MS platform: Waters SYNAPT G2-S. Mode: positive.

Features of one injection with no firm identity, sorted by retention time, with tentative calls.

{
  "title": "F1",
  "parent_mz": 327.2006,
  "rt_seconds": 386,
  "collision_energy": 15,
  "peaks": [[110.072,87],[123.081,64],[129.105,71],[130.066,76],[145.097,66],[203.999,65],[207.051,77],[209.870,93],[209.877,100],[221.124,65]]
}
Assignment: Best ion formula, uncertain: C14H31O8+. A better scan would help confirm this. Much of the strong signal is not assigned to this ion.

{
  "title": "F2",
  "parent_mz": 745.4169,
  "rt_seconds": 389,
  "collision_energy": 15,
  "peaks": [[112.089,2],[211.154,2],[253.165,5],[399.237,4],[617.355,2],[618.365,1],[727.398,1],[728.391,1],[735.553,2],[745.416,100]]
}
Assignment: No formula scored well. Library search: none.

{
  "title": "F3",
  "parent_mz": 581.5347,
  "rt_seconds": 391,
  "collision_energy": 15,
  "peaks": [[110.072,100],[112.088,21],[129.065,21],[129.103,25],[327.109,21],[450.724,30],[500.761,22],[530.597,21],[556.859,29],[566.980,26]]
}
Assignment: Fragments with one fitting formula: 129.103 C6H13N2O+. No formula scored well. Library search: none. The spectrum may be mixed.

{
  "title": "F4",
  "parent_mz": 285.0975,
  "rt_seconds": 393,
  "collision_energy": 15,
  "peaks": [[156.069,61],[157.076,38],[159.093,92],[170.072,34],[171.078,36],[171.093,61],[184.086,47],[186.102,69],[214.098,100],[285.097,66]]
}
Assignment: Fragments with one fitting formula: 157.076 C10H9N2+. No formula scored well. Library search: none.

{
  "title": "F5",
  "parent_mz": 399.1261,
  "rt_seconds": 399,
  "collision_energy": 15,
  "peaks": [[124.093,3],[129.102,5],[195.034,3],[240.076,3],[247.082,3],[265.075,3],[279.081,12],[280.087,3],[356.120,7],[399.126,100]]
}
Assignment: Best ion formula, uncertain: C17H20N4NaO6+. A better scan would help confirm this.

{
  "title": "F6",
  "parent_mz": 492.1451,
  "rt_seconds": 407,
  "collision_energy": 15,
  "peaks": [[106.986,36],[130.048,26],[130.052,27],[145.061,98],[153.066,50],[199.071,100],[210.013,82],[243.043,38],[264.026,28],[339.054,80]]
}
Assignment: Fragments with one fitting formula: 153.066 C7H9N2O2+, 145.061 C5H9N2O3+. No formula scored well. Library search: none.

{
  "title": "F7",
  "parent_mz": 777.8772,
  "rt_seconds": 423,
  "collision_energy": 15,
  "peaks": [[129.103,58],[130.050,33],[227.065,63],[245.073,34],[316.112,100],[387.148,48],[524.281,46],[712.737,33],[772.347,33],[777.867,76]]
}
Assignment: Reads as multiply charged ion. This ion alone may not settle the call. Confidence 0.90. The spectrum may be mixed.

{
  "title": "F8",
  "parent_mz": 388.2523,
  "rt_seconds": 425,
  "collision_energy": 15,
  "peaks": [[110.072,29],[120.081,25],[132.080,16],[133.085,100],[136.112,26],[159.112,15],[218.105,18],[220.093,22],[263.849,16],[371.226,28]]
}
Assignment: Best ion formula, uncertain: C16H38NO9+. A better scan would help confirm this.

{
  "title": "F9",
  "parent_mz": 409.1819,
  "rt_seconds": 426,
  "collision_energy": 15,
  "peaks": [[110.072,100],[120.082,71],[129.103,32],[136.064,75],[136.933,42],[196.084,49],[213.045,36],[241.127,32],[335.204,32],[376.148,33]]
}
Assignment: Fragments with one fitting formula: 129.103 C6H13N2O+, 120.082 C8H10N+. Commonly read as 120.082 (phenylalanine immonium), though other structures fit. Tentative formulas, best first: C17H25N6O6+ (81% of fragment height). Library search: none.

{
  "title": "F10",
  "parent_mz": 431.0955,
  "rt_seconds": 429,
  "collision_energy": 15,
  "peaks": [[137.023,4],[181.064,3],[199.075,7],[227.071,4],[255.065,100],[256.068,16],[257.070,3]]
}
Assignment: Tentatively daidzein-7-o-glucuronide, O=C(O)C1OC(Oc2ccc3c(=O)c(-c4ccc(O)cc4)coc3c2)C(O)C(O)C1O or a related isomer (C21H18O10, [M+H]+). Class: Isoflavonoids. Confidence 0.51.
Ranked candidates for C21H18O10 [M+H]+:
- daidzein-7-o-glucuronide, O=C(O)C1OC(Oc2ccc3c(=O)c(-c4ccc(O)cc4)coc3c2)C(O)C(O)C1O (39%)
- Daidzein 4'-O-glucuronide, O=C(O)C1OC(Oc2ccc(-c3coc4cc(O)ccc4c3=O)cc2)C(O)C(O)C1O (6%)
- none of these (55%)
Peak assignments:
- 255.065 C15H11O4+ loss of C6H8O6
- 227.071 C14H11O3+
- 199.075 C13H11O2+

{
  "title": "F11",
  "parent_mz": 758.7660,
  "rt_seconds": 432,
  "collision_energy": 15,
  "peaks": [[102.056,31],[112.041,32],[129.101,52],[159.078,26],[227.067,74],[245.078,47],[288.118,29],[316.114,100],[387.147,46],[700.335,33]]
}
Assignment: Fragments with one fitting formula: 102.056 C4H8NO2+. No formula scored well. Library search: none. The spectrum may be mixed.

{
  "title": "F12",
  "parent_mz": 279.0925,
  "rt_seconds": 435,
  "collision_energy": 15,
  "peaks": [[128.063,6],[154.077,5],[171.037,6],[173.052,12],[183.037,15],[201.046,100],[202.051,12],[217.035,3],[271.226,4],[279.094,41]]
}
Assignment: Tentatively Triphenylphosphine oxide, O=P(c1ccccc1)(c1ccccc1)c1ccccc1 (C18H15OP, [M+H]+). Confidence 0.69. The spectrum may be mixed.
Ranked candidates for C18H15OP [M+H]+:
- Triphenylphosphine oxide, O=P(c1ccccc1)(c1ccccc1)c1ccccc1 (69%)
- none of these (31%)
Peak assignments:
- 279.094 C18H16OP+ (precursor)
- 201.046 C12H10OP+ loss of C6H6

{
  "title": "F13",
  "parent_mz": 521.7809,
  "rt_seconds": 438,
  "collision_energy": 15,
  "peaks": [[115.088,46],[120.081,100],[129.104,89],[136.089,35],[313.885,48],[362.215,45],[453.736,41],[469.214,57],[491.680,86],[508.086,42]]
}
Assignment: Fragments with one fitting formula: 120.081 C8H10N+. Commonly read as 120.081 (phenylalanine immonium), though other structures fit. No formula scored well. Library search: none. The spectrum may be mixed.

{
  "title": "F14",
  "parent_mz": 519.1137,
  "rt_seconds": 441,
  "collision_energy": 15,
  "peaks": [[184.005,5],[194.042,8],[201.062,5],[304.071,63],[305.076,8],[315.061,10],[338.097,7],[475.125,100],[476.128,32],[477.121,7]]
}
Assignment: Likely iron adduct ion: FeC18H29N3O11+. Confidence 0.73. The spectrum may be mixed.

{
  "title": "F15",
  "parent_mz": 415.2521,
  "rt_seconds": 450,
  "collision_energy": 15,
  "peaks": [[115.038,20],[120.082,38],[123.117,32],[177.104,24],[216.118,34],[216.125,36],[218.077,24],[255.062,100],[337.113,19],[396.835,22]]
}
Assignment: Fragments with one fitting formula: 123.117 C9H15+. No formula scored well. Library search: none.

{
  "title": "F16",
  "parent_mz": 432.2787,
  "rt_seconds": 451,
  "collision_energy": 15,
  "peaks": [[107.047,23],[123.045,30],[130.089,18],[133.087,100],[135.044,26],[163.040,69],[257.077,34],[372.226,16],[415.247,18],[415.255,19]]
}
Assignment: [M+NH4]+ of C18H38O10, probably Nonaethylene glycol, OCCOCCOCCOCCOCCOCCOCCOCCOCCO. A better scan would help confirm this. Confidence 0.86.
Ranked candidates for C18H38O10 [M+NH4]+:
- Nonaethylene glycol, OCCOCCOCCOCCOCCOCCOCCOCCOCCO (86%)
- none of these (14%)
Peak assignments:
- 415.255 C18H39O10+ loss of NH3
- 163.040 C9H7O3+
- 135.044 C8H7O2+
- 133.087 C6H13O3+ (*CCOCCOCCO)
- 123.045 C7H7O2+

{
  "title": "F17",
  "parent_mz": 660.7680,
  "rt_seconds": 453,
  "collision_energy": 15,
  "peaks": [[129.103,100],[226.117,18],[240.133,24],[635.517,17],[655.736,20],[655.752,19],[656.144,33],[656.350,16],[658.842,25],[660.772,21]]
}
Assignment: Fragments with one fitting formula: 129.103 C6H13N2O+. No formula scored well. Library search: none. The spectrum may be mixed.

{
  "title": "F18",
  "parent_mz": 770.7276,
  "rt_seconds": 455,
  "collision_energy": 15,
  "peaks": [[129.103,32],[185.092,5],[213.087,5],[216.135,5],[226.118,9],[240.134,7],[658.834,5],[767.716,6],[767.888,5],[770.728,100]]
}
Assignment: Fragments with one fitting formula: 129.103 C6H13N2O+. No formula scored well. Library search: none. The spectrum may be mixed.

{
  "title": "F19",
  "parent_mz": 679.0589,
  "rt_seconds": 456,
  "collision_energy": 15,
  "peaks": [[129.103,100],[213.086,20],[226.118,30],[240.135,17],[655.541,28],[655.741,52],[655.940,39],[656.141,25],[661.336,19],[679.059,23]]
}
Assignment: Fragments with one fitting formula: 129.103 C6H13N2O+. No formula scored well. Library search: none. The spectrum may be mixed.

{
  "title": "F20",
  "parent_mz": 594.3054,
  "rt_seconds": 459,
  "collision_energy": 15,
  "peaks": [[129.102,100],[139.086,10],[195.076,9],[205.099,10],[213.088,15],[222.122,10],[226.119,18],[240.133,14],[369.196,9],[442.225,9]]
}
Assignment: No formula scored well. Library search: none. The spectrum may be mixed.

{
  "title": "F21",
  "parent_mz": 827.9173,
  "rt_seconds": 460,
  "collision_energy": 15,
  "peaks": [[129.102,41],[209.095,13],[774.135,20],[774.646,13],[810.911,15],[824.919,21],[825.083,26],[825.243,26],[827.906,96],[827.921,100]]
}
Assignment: Reads as multiply charged ion. This ion alone may not settle the call. Confidence 0.90. The spectrum may be mixed.

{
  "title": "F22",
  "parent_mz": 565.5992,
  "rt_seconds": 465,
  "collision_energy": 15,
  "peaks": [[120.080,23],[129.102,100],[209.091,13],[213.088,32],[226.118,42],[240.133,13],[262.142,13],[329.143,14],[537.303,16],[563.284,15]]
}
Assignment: Reads as multiply charged ion. This ion alone may not settle the call. Confidence 0.90. The spectrum may be mixed.

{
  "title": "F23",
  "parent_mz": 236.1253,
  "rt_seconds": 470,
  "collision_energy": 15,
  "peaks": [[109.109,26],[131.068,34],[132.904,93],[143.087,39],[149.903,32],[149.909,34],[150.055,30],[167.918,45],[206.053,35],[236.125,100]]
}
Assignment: No formula scored well. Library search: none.

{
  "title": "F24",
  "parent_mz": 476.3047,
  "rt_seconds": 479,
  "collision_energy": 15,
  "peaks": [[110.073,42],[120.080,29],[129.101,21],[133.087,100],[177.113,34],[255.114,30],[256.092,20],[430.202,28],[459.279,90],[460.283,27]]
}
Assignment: [M+NH4]+ of C20H42O11, probably decaethylene glycol, OCCOCCOCCOCCOCCOCCOCCOCCOCCOCCO. Confidence 0.78.
Ranked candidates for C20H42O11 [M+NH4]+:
- decaethylene glycol, OCCOCCOCCOCCOCCOCCOCCOCCOCCOCCO (78%)
- none of these (22%)
Peak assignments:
- 459.279 C20H43O11+ loss of NH3
- 177.113 C8H17O4+ (*CCOCCOCCOCCO)
- 133.087 C6H13O3+ (*CCOCCOCCO)

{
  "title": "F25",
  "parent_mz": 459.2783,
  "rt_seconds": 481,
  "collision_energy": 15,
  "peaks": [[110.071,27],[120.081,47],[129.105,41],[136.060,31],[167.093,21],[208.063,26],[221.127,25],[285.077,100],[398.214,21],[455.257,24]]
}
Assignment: Fragments with one fitting formula: 120.081 C8H10N+, 110.071 C5H8N3+. Commonly read as 120.081 (phenylalanine immonium), 110.071 (histidine immonium), though other structures fit. No formula scored well. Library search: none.

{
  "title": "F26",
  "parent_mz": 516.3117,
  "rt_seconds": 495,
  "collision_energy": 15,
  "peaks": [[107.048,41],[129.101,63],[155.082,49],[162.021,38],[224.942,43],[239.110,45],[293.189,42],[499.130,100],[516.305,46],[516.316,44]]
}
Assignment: Fragments with one fitting formula: 155.082 C7H11N2O2+. No formula scored well. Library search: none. The spectrum may be mixed.

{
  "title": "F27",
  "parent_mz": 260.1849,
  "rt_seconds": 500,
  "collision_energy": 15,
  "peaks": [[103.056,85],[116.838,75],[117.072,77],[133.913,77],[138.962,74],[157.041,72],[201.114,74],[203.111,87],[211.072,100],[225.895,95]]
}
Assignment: Best ion formula, uncertain: C13H26NO4+. Much of the strong signal is not assigned to this ion.

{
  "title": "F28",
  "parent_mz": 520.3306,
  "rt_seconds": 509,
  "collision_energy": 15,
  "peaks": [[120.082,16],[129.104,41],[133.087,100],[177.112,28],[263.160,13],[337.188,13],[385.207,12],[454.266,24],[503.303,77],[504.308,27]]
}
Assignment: Best ion formula, uncertain: C22H50NO12+. A better scan would help confirm this.

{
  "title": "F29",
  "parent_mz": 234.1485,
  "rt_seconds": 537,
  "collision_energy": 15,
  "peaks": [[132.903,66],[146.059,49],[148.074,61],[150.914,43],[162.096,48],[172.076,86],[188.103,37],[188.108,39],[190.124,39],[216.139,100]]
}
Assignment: Best ion formula, uncertain: C14H20NO2+. Much of the strong signal is not assigned to this ion.

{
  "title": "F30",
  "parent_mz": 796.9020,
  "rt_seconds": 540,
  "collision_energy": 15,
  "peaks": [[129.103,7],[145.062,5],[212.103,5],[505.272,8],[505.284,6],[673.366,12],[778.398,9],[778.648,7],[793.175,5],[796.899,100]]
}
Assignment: Fragments with one fitting formula: 129.103 C6H13N2O+. No formula scored well. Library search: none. The spectrum may be mixed.

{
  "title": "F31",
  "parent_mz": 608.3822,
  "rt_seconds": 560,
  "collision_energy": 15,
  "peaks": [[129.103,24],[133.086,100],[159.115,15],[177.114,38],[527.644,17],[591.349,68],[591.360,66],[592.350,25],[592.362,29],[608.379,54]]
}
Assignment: Neutral losses: NH3 to 591.360. Fragments with one fitting formula: 129.103 C6H13N2O+. No formula scored well. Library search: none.

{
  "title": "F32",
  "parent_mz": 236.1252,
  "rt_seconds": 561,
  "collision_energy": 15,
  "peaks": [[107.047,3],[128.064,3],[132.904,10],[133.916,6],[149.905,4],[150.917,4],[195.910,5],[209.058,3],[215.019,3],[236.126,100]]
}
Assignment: No formula scored well. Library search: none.

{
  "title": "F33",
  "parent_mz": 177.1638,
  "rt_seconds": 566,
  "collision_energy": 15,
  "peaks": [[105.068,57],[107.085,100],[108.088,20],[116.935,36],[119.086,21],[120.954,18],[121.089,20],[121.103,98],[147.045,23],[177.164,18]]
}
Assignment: Neutral losses: C4H8 to 121.103. Fragments with one fitting formula: 119.086 C9H11+, 107.085 C8H11+. No formula scored well. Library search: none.

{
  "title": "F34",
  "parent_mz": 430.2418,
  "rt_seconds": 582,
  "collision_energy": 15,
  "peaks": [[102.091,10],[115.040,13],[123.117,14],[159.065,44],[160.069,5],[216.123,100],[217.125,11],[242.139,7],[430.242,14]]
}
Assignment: Tentatively COC(=O)CCC(=O)OCCN1C(C)(C)CC(OC(=O)CCC(=O)OC)CC1(C)C or a related isomer (C21H35NO8, [M+H]+). Confidence 0.53.
Ranked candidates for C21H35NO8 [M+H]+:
- COC(=O)CCC(=O)OCCN1C(C)(C)CC(OC(=O)CCC(=O)OC)CC1(C)C (46%)
- none of these (54%)
Peak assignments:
- 430.242 C21H36NO8+ (precursor)
- 242.139 C12H20NO4+ loss of C9H16O4
- 216.123 C10H18NO4+
- 159.065 C7H11O4+
- 123.117 C9H15+
- 115.040 C5H7O3+
- 102.091 C5H12NO+
